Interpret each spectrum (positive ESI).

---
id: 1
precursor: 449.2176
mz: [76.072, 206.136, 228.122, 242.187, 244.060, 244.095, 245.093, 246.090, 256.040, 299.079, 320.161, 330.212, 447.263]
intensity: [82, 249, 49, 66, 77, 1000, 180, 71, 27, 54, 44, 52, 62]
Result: Candidate ion formulas, none certain: C25H29N4O4+ 0.09. Retention 1.0 min.

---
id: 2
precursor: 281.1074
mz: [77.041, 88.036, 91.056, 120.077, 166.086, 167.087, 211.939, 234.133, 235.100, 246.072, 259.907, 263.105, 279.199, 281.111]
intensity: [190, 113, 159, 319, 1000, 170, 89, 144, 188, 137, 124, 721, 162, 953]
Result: Mass differences fit H2O + NH3 to 246.072, CH2O2 to 235.100. Retention 1.5 min.

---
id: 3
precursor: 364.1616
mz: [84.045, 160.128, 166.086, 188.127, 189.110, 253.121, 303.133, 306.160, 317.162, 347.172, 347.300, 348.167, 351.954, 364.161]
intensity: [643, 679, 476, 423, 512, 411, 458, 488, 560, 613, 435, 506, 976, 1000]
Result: Mass differences fit C6H8O6 to 188.127. Low-mass fragments fit 84.045 C4H6NO+. Retention 2.2 min.

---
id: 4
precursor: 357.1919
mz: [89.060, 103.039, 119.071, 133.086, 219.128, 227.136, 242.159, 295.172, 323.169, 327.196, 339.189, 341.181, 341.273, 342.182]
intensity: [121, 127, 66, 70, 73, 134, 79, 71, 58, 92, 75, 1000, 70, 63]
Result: Low-mass fragments fit 89.060 C4H9O2+. Retention 2.4 min.

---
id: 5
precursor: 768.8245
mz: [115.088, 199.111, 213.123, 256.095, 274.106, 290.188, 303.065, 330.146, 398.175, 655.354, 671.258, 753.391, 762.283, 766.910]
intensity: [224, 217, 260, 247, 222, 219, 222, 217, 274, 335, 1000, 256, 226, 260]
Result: Low-mass fragments fit 115.088 C5H11N2O+. Retention 2.8 min.

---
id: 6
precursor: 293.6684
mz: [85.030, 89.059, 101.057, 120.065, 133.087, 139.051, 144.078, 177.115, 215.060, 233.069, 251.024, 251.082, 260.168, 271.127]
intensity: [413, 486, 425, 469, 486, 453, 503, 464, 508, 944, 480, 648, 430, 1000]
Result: Low-mass fragments fit 89.059 C4H9O2+, 85.030 C4H5O2+. Retention 2.9 min.

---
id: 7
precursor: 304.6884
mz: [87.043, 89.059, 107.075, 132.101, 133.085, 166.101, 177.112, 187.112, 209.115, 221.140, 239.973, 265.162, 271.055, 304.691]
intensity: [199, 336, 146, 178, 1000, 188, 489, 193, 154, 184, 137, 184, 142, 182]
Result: Low-mass fragments fit 89.059 C4H9O2+, 87.043 C4H7O2+. Retention 3.0 min.

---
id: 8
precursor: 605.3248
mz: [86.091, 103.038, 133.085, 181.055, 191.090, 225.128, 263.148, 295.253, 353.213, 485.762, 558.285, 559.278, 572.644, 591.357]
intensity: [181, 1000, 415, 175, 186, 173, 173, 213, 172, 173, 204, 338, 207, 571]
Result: Mass differences fit C2H6O to 559.278. Low-mass fragments fit 103.038 C4H7O3+. Retention 3.0 min.

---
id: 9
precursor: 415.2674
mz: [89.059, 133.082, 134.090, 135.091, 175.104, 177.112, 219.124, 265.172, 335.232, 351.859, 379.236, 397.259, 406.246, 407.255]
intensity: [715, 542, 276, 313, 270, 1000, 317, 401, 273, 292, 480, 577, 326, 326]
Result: Mass differences fit H2O to 397.259. Low-mass fragments fit 89.059 C4H9O2+. Retention 3.2 min.

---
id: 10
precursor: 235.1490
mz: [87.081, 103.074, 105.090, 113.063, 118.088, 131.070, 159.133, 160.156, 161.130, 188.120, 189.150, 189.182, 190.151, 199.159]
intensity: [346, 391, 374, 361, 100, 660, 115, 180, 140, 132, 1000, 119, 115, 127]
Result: Low-mass fragments fit 160.156 C6H18N5+, 118.088 C5H12NO2+, 105.090 C5H13O2+. Retention 3.4 min.

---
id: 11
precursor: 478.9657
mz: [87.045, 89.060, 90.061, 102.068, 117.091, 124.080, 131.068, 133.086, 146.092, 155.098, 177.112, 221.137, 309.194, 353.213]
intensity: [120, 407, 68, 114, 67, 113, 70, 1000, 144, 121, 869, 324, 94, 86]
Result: Low-mass fragments fit 89.060 C4H9O2+, 87.045 C4H7O2+. Retention 3.7 min.

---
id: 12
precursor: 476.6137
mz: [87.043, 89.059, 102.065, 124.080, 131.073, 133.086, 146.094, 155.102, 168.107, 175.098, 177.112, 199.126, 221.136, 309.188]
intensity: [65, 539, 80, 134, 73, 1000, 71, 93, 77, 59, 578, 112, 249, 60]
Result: Low-mass fragments fit 89.059 C4H9O2+, 87.043 C4H7O2+. Retention 3.8 min.

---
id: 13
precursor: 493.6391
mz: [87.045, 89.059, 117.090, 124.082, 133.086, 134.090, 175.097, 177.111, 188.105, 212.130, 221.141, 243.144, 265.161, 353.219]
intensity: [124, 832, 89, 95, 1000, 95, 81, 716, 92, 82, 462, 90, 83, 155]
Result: Low-mass fragments fit 89.059 C4H9O2+, 87.045 C4H7O2+. Retention 3.8 min.

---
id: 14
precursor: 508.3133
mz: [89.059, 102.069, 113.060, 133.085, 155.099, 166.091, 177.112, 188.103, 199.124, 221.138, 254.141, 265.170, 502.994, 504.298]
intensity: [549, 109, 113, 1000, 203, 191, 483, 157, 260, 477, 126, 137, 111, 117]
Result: Best ion formula, uncertain: C24H46NO10+. This ion alone may not settle the call. Retention 3.8 min.

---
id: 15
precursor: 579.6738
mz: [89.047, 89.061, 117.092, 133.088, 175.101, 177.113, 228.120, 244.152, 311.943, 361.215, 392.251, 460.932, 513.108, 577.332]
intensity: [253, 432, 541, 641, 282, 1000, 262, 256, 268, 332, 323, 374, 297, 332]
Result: Low-mass fragments fit 89.061 C4H9O2+. Retention 3.9 min.

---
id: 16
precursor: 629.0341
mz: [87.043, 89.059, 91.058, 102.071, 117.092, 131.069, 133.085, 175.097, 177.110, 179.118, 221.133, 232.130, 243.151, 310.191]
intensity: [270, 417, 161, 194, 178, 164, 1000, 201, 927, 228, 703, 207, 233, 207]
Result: Low-mass fragments fit 89.059 C4H9O2+, 87.043 C4H7O2+. Retention 4.0 min.

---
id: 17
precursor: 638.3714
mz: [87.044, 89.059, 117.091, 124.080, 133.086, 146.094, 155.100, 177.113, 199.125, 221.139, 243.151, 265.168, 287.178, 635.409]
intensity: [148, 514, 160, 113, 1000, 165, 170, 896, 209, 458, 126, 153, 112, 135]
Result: Low-mass fragments fit 89.059 C4H9O2+, 87.044 C4H7O2+. Retention 4.0 min.

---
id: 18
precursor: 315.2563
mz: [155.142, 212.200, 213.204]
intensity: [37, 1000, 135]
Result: Candidate ion formulas, none certain: C16H35N4S+ 0.33. Retention 4.0 min.

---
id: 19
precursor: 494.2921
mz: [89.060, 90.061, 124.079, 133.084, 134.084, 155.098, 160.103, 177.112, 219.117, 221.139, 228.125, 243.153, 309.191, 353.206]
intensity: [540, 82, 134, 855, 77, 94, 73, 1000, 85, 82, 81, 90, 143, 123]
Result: Low-mass fragments fit 89.060 C4H9O2+. Retention 4.0 min.

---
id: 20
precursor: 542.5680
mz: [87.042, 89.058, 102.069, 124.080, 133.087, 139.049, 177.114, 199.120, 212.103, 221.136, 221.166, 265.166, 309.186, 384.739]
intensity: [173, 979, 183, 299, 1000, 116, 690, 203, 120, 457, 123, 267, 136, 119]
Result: Low-mass fragments fit 89.058 C4H9O2+, 87.042 C4H7O2+. Retention 4.1 min.

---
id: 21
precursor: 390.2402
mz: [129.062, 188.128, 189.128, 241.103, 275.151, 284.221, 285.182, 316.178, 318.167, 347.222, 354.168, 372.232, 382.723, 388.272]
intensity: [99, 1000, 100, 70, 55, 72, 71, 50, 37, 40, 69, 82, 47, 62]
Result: Candidate ion formulas, none certain: C18H36N3O4S+ 0.13; C21H32N3O4+ 0.13. Retention 4.4 min.

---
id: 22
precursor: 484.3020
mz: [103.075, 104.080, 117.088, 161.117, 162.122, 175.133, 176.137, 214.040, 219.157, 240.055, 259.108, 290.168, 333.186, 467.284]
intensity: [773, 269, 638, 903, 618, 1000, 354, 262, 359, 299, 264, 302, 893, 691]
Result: Candidate ion formulas, none certain: C24H42N3O7+ 0.11. Low-mass fragments fit 162.122 C6H16N3O2+. Retention 4.6 min.

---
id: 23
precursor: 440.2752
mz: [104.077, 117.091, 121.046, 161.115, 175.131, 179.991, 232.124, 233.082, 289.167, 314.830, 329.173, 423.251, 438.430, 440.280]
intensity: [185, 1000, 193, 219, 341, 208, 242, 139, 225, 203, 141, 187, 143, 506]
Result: Candidate ion formulas, none certain: C22H38N3O6+ 0.45. Mass differences fit NH3 to 423.251. Retention 4.6 min.

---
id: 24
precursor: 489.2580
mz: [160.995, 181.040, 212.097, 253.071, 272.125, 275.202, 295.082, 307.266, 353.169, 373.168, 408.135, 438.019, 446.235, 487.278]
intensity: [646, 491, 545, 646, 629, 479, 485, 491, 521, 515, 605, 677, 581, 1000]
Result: Not annotated. Retention 4.6 min.

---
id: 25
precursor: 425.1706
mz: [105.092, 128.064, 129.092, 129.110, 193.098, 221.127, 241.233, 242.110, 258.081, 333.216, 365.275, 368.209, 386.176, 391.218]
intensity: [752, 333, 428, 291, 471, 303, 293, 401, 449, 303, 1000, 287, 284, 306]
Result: Low-mass fragments fit 105.092 C5H13O2+. Retention 4.6 min.

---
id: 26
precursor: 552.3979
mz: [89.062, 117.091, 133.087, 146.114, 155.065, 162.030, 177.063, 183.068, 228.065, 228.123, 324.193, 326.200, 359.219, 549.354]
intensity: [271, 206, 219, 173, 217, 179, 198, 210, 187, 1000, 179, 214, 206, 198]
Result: Candidate ion formulas, none certain: C30H54N3O6+ 0.08. Retention 4.8 min.

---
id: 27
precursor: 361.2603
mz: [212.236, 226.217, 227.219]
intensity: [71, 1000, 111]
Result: Candidate ion formulas, none certain: C20H33N4O2+ 0.10. Retention 4.9 min.

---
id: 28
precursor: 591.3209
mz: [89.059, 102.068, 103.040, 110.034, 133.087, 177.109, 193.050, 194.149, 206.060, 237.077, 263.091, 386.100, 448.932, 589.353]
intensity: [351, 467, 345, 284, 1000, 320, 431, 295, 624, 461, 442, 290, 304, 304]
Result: Low-mass fragments fit 89.059 C4H9O2+. Retention 4.9 min.

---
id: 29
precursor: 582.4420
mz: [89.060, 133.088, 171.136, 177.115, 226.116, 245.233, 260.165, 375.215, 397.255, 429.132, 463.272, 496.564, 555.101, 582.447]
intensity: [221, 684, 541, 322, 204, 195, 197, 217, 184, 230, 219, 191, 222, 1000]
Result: Low-mass fragments fit 89.060 C4H9O2+. Retention 5.0 min.

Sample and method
Sample origin: Homo sapiens
Mass spectrometer: maXis
Preparation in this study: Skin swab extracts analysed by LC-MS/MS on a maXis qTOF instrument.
Sample metadata: material: skin swab extract
Dataset: skin swabs
Tags: skin swabs, lesions
Repository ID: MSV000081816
